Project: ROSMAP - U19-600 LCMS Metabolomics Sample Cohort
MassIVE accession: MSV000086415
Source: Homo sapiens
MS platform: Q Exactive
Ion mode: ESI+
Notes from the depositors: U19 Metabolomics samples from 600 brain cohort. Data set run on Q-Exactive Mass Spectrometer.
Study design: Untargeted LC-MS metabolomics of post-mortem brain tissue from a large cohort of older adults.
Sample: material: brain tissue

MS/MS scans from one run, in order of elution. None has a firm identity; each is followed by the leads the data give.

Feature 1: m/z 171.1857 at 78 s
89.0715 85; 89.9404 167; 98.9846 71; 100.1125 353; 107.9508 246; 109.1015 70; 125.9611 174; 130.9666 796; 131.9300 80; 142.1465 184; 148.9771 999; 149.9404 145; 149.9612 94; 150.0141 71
Ion formula probably C10H23N2+. A better scan would help confirm this. Some main peaks are unassigned, so the spectrum may be mixed.

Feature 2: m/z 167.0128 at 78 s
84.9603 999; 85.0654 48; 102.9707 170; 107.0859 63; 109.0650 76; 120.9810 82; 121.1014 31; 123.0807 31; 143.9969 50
Reads as inorganic or metal-containing ion.

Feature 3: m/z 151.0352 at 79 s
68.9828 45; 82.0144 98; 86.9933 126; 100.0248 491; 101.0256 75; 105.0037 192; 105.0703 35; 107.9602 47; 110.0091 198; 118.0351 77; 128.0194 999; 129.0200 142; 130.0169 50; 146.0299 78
Reads as magnesium adduct ion (MgC5H7N2O2+).

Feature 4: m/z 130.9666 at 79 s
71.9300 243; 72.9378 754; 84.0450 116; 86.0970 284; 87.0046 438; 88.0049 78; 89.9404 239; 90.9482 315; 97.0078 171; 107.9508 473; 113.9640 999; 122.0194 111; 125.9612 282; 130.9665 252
Reads as iron adduct ion (FeC2H5NO2+).

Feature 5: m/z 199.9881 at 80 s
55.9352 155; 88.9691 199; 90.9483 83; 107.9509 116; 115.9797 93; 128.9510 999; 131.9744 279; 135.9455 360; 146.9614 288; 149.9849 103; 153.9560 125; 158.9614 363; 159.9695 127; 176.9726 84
Reads as inorganic or metal-containing ion.

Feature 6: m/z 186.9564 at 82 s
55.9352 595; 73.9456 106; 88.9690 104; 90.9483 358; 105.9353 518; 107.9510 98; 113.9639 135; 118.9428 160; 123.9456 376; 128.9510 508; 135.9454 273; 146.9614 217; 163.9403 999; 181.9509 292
Reads as inorganic or metal-containing ion.

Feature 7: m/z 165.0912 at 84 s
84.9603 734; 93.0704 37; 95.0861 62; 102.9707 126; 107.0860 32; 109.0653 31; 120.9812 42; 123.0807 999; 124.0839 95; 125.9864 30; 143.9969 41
Likely formula C10H12O2 ([M+H]+, ion C10H13O2+).
Peak formulas, by exact mass: 123.0807: C8H11O+; 95.0861: C7H11+

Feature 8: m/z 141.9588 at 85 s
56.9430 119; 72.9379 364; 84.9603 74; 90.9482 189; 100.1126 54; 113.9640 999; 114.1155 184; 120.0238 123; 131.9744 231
Reads as inorganic or metal-containing ion.

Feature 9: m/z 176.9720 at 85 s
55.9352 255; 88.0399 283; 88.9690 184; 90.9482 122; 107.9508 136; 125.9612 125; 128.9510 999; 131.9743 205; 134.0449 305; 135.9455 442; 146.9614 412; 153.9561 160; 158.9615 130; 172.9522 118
Reads as inorganic or metal-containing ion.

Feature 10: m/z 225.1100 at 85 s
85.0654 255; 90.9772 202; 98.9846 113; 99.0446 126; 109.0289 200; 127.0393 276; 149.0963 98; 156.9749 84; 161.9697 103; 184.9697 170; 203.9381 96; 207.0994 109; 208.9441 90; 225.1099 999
Likely formula C10H18O4 ([M+Na]+, ion C10H18NaO4+). A better scan would help confirm this.
Peak formulas, by exact mass: 225.1099: C10H18NaO4+ (precursor); 207.0994: C10H16NaO3+; 149.0963: C10H13O+; 127.0393: C6H7O3+; 109.0289: C6H5O2+; 99.0446: C5H7O2+; 85.0654: C5H9O+

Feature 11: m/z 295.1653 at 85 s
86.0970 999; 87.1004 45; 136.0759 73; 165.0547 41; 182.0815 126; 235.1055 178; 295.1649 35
Tentatively H-Leu-Tyr-OH, CC(C)CC(N)C(=O)NC(Cc1ccc(O)cc1)C(=O)O or a related isomer (C15H22N2O4, [M+H]+).
Ranked candidates for C15H22N2O4 [M+H]+: H-Leu-Tyr-OH, CC(C)CC(N)C(=O)NC(Cc1ccc(O)cc1)C(=O)O: 0.64; Ile-Tyr, CCC(C)C(N)C(=O)NC(Cc1ccc(O)cc1)C(=O)O: 0.11; other: 0.25
Peak formulas, by exact mass: 295.1649: C15H23N2O4+ (precursor); 182.0815: C9H12NO3+; 165.0547: C9H9O3+; 136.0759: C8H10NO+; 86.0970: C5H12N+

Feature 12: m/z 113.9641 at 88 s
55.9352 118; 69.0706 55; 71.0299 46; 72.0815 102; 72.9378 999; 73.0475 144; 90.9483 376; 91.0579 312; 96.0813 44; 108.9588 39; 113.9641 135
Reads as iron adduct ion (FeC2H4NO+).

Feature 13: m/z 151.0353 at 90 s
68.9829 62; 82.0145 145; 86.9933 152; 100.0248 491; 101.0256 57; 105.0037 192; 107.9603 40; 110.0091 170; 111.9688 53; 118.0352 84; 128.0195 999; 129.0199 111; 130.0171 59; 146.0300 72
Reads as magnesium adduct ion (MgC5H7N2O2+).

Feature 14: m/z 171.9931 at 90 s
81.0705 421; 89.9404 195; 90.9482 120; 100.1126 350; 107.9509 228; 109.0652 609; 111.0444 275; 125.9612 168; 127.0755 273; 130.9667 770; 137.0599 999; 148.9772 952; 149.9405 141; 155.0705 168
Reads as iron adduct ion (FeC4H8N2O2+).

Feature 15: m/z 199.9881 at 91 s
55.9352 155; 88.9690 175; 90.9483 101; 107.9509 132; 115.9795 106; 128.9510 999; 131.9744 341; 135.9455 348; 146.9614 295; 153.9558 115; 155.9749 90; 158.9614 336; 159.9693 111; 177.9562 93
Reads as inorganic or metal-containing ion.

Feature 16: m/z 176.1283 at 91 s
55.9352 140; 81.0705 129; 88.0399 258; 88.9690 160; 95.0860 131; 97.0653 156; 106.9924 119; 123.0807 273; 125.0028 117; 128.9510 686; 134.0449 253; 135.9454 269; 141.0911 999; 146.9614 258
Composition C8H18NO3+; not identified further. Some main peaks are unassigned, so the spectrum may be mixed.

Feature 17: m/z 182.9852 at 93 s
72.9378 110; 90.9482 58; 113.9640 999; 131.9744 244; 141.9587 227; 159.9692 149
Reads as inorganic or metal-containing ion.

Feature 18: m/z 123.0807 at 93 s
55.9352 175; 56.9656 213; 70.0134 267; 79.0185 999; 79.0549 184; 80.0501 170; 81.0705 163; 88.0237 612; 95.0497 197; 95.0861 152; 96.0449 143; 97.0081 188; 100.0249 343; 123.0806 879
Likely formula C8H10O ([M+H]+, ion C8H11O+).

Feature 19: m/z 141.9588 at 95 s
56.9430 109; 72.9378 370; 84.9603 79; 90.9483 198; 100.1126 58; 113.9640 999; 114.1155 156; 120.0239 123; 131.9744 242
Reads as inorganic or metal-containing ion.

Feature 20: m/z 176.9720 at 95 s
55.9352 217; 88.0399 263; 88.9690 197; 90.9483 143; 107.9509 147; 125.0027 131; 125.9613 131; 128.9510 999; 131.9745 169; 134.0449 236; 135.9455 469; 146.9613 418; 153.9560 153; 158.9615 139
Reads as inorganic or metal-containing ion.

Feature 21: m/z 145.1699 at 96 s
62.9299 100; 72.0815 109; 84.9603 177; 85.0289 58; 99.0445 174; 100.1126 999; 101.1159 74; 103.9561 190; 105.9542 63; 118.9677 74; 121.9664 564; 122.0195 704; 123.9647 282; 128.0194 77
Likely formula C8H20N2 ([M+H]+, ion C8H21N2+). Some main peaks are unassigned, so the spectrum may be mixed.

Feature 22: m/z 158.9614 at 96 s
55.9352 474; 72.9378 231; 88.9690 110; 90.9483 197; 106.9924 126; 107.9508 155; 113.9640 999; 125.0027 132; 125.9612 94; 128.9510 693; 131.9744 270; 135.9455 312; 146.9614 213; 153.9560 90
Reads as inorganic or metal-containing ion.

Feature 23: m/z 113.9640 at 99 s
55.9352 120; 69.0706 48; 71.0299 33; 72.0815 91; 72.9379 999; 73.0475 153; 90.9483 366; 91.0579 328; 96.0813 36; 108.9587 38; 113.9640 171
Reads as iron adduct ion (FeC2H4NO+).

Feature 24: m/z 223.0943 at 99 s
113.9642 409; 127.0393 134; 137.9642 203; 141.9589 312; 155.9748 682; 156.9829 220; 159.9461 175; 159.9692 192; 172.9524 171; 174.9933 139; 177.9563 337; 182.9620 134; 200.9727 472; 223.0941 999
Composition C10H16NaO4+; not identified further. Another ion of the same compound would help confirm this. Some main peaks are unassigned, so the spectrum may be mixed.

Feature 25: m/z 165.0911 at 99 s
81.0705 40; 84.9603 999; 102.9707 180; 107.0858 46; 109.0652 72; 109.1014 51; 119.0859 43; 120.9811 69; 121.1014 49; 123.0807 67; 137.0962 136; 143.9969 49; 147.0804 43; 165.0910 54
Composition C10H13O2+; not identified further. Some main peaks are unassigned, so the spectrum may be mixed.

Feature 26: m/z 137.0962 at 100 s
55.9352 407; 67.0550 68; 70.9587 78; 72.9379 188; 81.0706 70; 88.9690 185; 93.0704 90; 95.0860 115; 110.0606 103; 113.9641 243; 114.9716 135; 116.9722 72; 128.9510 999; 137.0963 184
Likely formula C9H12O ([M+H]+, ion C9H13O+). Some main peaks are unassigned, so the spectrum may be mixed.

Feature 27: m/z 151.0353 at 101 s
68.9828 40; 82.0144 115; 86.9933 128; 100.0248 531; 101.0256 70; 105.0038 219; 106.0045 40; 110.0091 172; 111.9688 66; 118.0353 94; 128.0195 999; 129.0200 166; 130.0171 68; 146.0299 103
Reads as magnesium adduct ion (MgC5H7N2O2+).

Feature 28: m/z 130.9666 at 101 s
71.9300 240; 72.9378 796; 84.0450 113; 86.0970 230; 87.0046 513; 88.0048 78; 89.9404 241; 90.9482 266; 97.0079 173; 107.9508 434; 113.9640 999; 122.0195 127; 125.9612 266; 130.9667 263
Reads as iron adduct ion (FeC2H5NO2+).

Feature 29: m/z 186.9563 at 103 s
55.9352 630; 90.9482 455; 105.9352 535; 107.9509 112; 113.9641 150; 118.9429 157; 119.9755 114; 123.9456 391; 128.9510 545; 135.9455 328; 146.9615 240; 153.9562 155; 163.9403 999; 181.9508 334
Reads as inorganic or metal-containing ion.
